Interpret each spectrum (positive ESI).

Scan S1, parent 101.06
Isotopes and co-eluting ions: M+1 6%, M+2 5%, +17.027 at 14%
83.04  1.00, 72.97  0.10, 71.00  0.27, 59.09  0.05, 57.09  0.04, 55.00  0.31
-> Ion formula probably C5H9O2+. A better scan would help confirm this. tR 502 s. CE 35.

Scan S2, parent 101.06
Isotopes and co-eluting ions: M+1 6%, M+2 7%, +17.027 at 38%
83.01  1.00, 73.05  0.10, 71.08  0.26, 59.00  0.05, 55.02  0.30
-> Ion formula probably C5H9O2+. This ion alone may not settle the call. tR 522 s. CE 35.

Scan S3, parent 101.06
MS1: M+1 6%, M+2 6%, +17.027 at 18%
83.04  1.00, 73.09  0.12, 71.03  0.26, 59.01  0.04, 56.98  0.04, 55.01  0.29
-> Ion formula probably C5H9O2+. A better scan would help confirm this. tR 506 s. CE 35.

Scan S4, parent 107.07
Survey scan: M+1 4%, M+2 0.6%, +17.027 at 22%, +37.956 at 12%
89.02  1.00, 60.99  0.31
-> Ion formula probably C4H11O3+. The call may need more than this one scan. tR 505 s. CE 35.

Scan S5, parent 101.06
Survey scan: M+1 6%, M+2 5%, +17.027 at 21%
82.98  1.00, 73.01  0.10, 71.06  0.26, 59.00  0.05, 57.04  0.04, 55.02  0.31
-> Ion formula probably C5H9O2+. The call may need more than this one scan. tR 511 s. CE 35.

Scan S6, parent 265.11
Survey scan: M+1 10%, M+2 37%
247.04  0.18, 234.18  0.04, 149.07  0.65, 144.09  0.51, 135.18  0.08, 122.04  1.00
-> Ion formula probably C12H17N4OS+. The call may need more than this one scan. tR 526 s. CE 35.

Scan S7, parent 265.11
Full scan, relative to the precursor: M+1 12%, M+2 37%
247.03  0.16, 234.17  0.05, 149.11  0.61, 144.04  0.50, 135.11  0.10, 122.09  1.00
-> Ion formula probably C12H17N4OS+. The call may need more than this one scan. tR 524 s. CE 35.

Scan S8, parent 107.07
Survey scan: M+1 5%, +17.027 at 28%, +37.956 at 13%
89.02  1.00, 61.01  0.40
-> Ion formula probably C4H11O3+. The call may need more than this one scan. tR 520 s. CE 35.

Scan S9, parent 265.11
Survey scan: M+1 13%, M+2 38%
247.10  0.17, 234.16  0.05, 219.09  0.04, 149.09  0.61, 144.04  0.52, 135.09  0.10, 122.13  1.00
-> Ion formula probably C12H17N4OS+. The call may need more than this one scan. tR 522 s. CE 35.

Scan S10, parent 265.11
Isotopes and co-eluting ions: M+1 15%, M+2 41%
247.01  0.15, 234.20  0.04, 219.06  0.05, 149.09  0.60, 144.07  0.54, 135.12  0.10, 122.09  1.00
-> Ion formula probably C12H17N4OS+. The call may need more than this one scan. tR 520 s. CE 35.

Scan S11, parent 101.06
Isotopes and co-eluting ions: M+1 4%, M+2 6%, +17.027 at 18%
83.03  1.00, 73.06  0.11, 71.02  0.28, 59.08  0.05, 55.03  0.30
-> Ion formula probably C5H9O2+. The call may need more than this one scan. tR 509 s. CE 35.

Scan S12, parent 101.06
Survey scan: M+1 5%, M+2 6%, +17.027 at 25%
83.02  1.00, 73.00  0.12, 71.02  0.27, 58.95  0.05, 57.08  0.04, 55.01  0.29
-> Ion formula probably C5H9O2+. This ion alone may not settle the call. tR 513 s. CE 35.

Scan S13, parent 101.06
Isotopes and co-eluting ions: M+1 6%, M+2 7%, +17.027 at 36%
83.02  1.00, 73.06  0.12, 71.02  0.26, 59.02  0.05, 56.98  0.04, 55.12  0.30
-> Ion formula probably C5H9O2+. This ion alone may not settle the call. tR 524 s. CE 35.

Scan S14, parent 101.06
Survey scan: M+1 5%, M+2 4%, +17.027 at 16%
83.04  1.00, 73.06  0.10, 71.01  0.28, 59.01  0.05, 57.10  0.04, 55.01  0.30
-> Ion formula probably C5H9O2+. A better scan would help confirm this. tR 504 s. CE 35.

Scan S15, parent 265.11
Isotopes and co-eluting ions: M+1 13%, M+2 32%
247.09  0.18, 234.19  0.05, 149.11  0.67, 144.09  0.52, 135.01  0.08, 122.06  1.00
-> Tentatively Thiamine, Cc1ncc(C[n+]2csc(CCO)c2C)c(N)n1 (C12H17N4OS, [M]+). The call may need more than this one scan. tR 528 s. CE 35.
Candidates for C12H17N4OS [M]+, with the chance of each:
52% Thiamine, Cc1ncc(C[n+]2csc(CCO)c2C)c(N)n1
48% something else

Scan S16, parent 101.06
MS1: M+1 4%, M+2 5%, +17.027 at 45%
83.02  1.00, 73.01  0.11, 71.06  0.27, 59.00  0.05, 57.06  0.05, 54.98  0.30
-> Ion formula probably C5H9O2+. The call may need more than this one scan. tR 526 s. CE 35.

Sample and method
Listed for the study as a whole: Physcomitrium patens, blank sample
Mass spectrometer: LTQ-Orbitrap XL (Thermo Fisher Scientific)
This injection: strain: Gransden; treatment: 15N treatment; tissue: gametophore; organism: Physcomitrium patens
Dataset: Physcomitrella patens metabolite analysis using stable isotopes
